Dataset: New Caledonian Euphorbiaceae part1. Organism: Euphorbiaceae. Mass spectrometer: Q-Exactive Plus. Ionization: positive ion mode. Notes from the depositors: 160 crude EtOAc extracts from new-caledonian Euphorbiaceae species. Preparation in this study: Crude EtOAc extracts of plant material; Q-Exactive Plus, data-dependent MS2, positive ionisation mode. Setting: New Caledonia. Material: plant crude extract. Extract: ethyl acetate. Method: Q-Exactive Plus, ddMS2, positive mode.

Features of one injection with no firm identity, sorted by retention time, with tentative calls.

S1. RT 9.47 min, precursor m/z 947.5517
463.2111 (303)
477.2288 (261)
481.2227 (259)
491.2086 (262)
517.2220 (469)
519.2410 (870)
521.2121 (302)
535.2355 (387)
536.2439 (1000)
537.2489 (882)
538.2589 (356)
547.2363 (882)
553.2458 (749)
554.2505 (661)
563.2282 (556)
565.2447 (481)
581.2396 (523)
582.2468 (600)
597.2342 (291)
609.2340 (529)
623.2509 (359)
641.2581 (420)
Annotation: Unassigned.

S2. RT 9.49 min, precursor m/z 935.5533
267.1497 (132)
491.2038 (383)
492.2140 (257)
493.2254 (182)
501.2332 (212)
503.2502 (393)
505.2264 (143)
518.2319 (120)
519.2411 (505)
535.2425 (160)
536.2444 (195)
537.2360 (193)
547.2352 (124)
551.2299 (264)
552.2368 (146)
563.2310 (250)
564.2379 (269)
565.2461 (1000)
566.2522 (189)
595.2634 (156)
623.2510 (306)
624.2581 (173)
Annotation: Not annotated.

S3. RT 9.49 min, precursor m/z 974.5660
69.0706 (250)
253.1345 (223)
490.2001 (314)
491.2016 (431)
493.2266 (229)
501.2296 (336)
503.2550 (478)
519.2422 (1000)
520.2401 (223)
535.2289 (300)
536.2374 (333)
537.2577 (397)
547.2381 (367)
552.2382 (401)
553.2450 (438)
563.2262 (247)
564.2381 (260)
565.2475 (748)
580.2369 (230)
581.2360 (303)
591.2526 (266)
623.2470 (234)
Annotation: By mass alone: 69.0706 C5H9+.

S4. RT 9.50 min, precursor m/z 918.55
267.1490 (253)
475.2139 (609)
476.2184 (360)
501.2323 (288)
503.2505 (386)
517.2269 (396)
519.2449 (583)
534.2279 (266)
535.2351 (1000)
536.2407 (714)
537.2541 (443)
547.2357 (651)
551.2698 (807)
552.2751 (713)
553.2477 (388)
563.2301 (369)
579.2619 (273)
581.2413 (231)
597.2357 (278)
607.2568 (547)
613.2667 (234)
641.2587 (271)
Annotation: No confident match or formula.

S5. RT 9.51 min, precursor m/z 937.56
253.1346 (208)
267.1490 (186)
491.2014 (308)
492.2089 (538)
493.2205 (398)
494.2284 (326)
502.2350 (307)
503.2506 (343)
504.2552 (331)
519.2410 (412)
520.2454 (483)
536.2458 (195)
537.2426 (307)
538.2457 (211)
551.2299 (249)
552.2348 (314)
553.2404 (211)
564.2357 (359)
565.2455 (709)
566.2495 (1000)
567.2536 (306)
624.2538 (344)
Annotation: Ion formula probably C55H75N4O9+. The selected precursor is its M+2 isotope peak.

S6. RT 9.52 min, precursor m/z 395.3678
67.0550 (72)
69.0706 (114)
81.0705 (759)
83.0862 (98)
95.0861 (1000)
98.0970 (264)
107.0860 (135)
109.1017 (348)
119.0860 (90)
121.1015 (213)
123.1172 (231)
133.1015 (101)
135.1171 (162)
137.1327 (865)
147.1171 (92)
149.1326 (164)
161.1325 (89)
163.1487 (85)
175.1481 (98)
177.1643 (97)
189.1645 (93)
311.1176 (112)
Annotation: By mass alone: 163.1487 C12H19+, 137.1327 C10H17+, 119.0860 C9H11+, 109.1017 C8H13+, 107.0860 C8H11+, 98.0970 C6H12N+, 95.0861 C7H11+, 83.0862 C6H11+, 81.0705 C6H9+, 69.0706 C5H9+, 67.0550 C5H7+.

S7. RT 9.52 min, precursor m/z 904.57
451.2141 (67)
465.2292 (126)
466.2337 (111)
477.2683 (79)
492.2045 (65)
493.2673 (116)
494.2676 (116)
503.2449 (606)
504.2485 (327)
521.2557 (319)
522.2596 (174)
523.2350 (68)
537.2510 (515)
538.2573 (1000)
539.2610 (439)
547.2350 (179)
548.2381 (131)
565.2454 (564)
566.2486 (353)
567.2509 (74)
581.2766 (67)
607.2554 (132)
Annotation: Tentatively C=Cc1c(C)c2cc3nc(c4c5nc(cc6[nH]c(cc1[nH]2)c(C)c6CC)C(C)=C5C(=O)OC4(O)C(=O)OC)C(CCC(=O)OCC=C(C)CCCC(C)CCCC(C)CCCC(C)C)C3C or a related isomer (C55H74N4O7, [M+H]+). Likely class: Tetrapyrroles and derivatives. The selected precursor is its M+1 isotope peak.

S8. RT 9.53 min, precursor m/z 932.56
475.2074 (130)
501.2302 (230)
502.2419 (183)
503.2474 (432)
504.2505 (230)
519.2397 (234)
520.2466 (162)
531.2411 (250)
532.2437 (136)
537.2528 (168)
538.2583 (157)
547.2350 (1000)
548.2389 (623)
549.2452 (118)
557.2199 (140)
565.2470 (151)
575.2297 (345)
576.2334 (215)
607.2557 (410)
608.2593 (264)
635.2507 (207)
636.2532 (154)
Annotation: Not annotated.
